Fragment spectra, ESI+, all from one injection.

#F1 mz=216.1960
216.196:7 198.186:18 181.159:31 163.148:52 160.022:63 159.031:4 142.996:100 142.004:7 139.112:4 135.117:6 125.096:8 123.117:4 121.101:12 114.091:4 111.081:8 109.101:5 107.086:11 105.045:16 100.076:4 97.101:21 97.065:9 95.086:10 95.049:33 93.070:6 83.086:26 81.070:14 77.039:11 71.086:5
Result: Ion formula probably C12H26NO2+. The spectrum may be mixed. It comes off at 30 s. Energy setting: 30.
Annotated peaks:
  m/z 216.196 C12H26NO2+ (precursor)
  m/z 198.186 C12H24NO+ (loss of H2O)
  m/z 181.159 C12H21O+ (loss of H2O + NH3)
  m/z 163.148 C12H19+ (loss of 2 H2O + NH3)
  m/z 139.112 C9H15O+ (loss of C3H11NO)
  m/z 135.117 C10H15+ (loss of C2H11NO2)
  m/z 123.117 C9H15+ (loss of C3H11NO2)
  m/z 121.101 C9H13+ (loss of C3H13NO2)
  m/z 114.091 C6H12NO+
  m/z 111.081 C7H11O+
  m/z 109.101 C8H13+
  m/z 107.086 C8H11+
  m/z 100.076 C5H10NO+
  m/z 97.101 C7H13+
  m/z 97.065 C6H9O+
  m/z 95.086 C7H11+
  m/z 95.049 C6H7O+
  m/z 93.070 C7H9+
  m/z 83.086 C6H11+
  m/z 81.070 C6H9+
  m/z 77.039 C6H5+
  m/z 71.086 C5H11+

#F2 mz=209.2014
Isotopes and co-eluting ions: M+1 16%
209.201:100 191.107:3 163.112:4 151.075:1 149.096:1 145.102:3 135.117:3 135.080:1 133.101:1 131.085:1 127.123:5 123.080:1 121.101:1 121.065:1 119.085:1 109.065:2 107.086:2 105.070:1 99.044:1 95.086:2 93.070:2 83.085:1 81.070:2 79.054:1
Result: Likely formula C13H24N2 ([M+H]+, ion C13H25N2+). It comes off at 30 s. Energy setting: 30.
Annotated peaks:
  m/z 209.201 C13H25N2+ (precursor)
  m/z 135.117 C10H15+ (loss of C3H10N2)
  m/z 127.123 C7H15N2+ (loss of C6H10)
  m/z 121.101 C9H13+ (loss of C4H12N2)
  m/z 107.086 C8H11+
  m/z 105.070 C8H9+
  m/z 95.086 C7H11+
  m/z 93.070 C7H9+
  m/z 83.085 C6H11+
  m/z 81.070 C6H9+
  m/z 79.054 C6H7+

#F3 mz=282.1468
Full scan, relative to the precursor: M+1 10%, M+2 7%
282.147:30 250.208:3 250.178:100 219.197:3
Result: Composition C13H25KNO3+; not identified further. Another ion of the same compound would help confirm this. Some main peaks are unassigned, so the spectrum may be mixed. It comes off at 31 s. Energy setting: 30.

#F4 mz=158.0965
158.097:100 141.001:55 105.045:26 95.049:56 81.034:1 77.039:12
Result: Small ions: 77.039 C6H5+. The spectrum may be mixed. It comes off at 32 s. Energy setting: 30.

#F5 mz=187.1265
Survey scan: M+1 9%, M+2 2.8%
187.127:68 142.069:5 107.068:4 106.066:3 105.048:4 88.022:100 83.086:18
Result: Likely 3-cyclohexyl-1,1-dimethylthiourea, CN(C)C(=S)NC1CCCCC1 (C9H18N2S, [M+H]+). It comes off at 34 s. Energy setting: 30.
Chance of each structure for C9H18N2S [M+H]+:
  3-cyclohexyl-1,1-dimethylthiourea, CN(C)C(=S)NC1CCCCC1: 75%
  something else: 25%
Annotated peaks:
  m/z 187.127 C9H19N2S+ (precursor)
  m/z 142.069 C7H12NS+ (loss of C2H7N)
  m/z 105.048 C3H9N2S+ (loss of C6H10)
  m/z 88.022 C3H6NS+ (loss of C6H13N)
  m/z 83.086 C6H11+ from *C1CCCCC1

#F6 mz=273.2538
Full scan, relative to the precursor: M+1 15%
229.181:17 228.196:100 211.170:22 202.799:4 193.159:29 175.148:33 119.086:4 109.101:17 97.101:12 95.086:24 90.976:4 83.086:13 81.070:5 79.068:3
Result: Ion formula probably C15H33N2O2+. Another ion of the same compound would help confirm this. It comes off at 34 s. Energy setting: 30.
Annotated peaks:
  m/z 228.196 C13H26NO2+ (loss of C2H7N)
  m/z 119.086 C9H11+
  m/z 109.101 C8H13+
  m/z 97.101 C7H13+
  m/z 95.086 C7H11+
  m/z 83.086 C6H11+
  m/z 81.070 C6H9+

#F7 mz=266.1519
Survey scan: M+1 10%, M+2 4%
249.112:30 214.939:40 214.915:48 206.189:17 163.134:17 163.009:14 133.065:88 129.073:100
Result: Reads as siloxane background ion. This scan alone may not settle the call. It comes off at 35 s. Energy setting: 30.

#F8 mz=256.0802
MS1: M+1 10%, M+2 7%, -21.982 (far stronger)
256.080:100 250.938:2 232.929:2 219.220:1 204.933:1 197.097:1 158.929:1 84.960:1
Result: Composition C10H19NNaOS2+; not identified further. Another ion of the same compound would help confirm this. It comes off at 35 s. Energy setting: 30.

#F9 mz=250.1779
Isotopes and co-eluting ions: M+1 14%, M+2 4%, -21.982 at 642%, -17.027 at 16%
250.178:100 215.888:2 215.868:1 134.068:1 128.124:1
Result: Composition C13H25NNaO2+; not identified further. Another ion of the same compound would help confirm this. It comes off at 35 s. Energy setting: 30.

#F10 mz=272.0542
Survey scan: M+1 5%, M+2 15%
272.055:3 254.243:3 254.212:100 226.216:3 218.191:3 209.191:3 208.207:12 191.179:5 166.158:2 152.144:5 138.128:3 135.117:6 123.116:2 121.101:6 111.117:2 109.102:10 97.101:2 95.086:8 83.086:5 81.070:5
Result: Composition C10H19KNOS2+; not identified further. Another ion of the same compound would help confirm this. Some main peaks are unassigned, so the spectrum may be mixed. It comes off at 35 s. Energy setting: 30.

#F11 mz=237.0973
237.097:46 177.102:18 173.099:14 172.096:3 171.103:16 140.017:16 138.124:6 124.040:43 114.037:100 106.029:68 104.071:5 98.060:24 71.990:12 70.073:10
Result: Small ions: 124.040 C6H6NO2+, 104.071 C4H10NO2+, 98.060 C5H8NO+. The spectrum may be mixed. It comes off at 36 s. Energy setting: 30.

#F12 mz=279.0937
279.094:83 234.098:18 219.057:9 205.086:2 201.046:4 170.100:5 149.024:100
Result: Composition C18H16OP+; not identified further. Some main peaks are unassigned, so the spectrum may be mixed. The spectrum may be mixed. It comes off at 36 s. Energy setting: 30.

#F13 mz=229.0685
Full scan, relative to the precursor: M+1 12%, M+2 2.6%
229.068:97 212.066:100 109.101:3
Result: Likely formula C14H12OS ([M+H]+, ion C14H13OS+). It comes off at 38 s. Energy setting: 30.
Chance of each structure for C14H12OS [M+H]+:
  2,8-dimethyldibenzothiophene 5-oxide, Cc1ccc2c(c1)-c1cc(C)ccc1S2=O: 17%
  2-methyl-9H-thioxanthene 10-oxide, Cc1ccc2c(c1)Cc1ccccc1S2=O: 5%
  2-methylsulfinyl-9H-fluorene, CS(=O)c1ccc2c(c1)Cc1ccccc1-2: 3%
  3,7-dimethyldibenzothiophene 5-oxide, Cc1ccc2c(c1)S(=O)c1cc(C)ccc1-2: 3%
  something else: 72%
Annotated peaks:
  m/z 229.068 C14H13OS+ (precursor)
  m/z 212.066 C14H12S+•

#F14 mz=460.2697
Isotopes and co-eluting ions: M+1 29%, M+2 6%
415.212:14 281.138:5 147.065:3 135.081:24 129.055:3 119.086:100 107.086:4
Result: Ion formula probably C26H38NO6+. This scan alone may not settle the call. It comes off at 41 s. Energy setting: 30.
Annotated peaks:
  m/z 415.212 C24H31O6+ (loss of C2H7N)
  m/z 281.138 C15H21O5+
  m/z 135.081 C9H11O+
  m/z 119.086 C9H11+

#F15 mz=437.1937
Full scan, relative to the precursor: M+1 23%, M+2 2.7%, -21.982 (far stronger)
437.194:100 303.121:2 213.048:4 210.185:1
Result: Ion formula probably C24H30NaO6+. This scan alone may not settle the call. It comes off at 42 s. Energy setting: 30.

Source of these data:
Organism or sample type: Arabidopsis thaliana
Instrument: Thermo Q Exactive HF hybrid Orbitrap
This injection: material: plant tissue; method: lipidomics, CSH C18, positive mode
Dataset: Arabidopsis Nit1 knockout metabolomics
